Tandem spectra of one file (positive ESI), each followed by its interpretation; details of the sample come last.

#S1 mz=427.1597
81.0351, 87
85.0280, 228 [C4H5O2+]
99.0428, 354
103.0389, 395 [C4H7O3+]
109.0295, 217
121.0639, 1000 [C8H9O+]
122.0666, 78
127.0386, 863 [C6H7O3+]
128.0415, 94
135.0712, 53
145.0483, 75
187.0766, 52
229.0803, 46
358.2123, 56
Result: Tentative composition C20H27O10+. Another ion of the same compound would help confirm this. Confidence 0.63. tR 212 s.

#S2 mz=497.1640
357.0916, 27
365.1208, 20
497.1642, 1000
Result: Tentative composition C21H30NaO12+. Another ion of the same compound would help confirm this. tR 217 s.

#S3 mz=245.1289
70.0660, 134
98.0591, 204 [C5H8NO+ loss of C9H9NO]
103.0536, 58 [C8H7+ loss of C6H10N2O2]
117.0645, 61
118.0648, 72 [C8H8N+ loss of C6H9NO2]
120.0805, 1000 [C8H10N+ loss of C6H7NO2]
130.0660, 147
132.0829, 156
144.0804, 70 [C10H10N+ loss of C4H7NO2]
146.0592, 219 [C9H8NO+ loss of C5H9NO]
153.0663, 114 [C7H9N2O2+ loss of C7H8]
154.0732, 827 [C7H10N2O2+•]
159.0905, 347 [C10H11N2+ loss of C4H6O2]
170.0608, 101
172.1115, 106 [C12H14N+ loss of C2H3NO2]
188.0698, 182 [C11H10NO2+ loss of C3H7N]
217.1315, 57
245.1263, 88 [C14H17N2O2+ (precursor)]
Result: [M+H]+ of C14H16N2O2; probably cyclo(L-Phe-D-Pro), O=C1NC(Cc2ccccc2)C(=O)N2CCCC12 or a near isomer. Class: Carboxylic acids and derivatives. Confidence 0.85. tR 222 s.
Candidates for C14H16N2O2 [M+H]+, with the chance of each: cyclo(L-Phe-D-Pro), O=C1NC(Cc2ccccc2)C(=O)N2CCCC12 (0.85); 3-benzyl-6-propan-2-ylidenepiperazine-2,5-dione, CC(C)=C1NC(=O)C(Cc2ccccc2)NC1=O (0.03); something else (0.12)

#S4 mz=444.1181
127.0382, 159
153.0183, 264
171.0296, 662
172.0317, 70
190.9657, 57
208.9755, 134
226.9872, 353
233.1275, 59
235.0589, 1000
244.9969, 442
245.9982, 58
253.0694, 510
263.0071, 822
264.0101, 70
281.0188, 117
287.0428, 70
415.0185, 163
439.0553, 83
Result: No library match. No formula scored well. tR 242 s.

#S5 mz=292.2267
120.0830, 50
163.1339, 71
176.1434, 63 [C12H18N+ loss of C6H12O2]
246.2235, 89
274.2166, 506 [C18H28NO+ loss of H2O]
275.2199, 147
292.2266, 1000 [C18H30NO2+ (precursor)]
Result: Likely formula C18H29NO2 ([M+H]+, ion C18H30NO2+). This scan alone may not settle the call. Confidence 0.89. tR 286 s.

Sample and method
Source given for the study: food metagenome
MS platform: maXis
Preparation in this study: Ethanol extraction of food; C18 reversed-phase UHPLC, Bruker maXis Impact QTOF, positive polarity LC-MS/MS.
Material: MMs_Peanut_Chocolate_Candies
Extract: ethanol
Method: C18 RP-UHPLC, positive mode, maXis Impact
Title: GFOP - Food - Plate23 candy complex
Keywords: Global FoodOmics, GFOP, food, candy, complex foods, metabolome
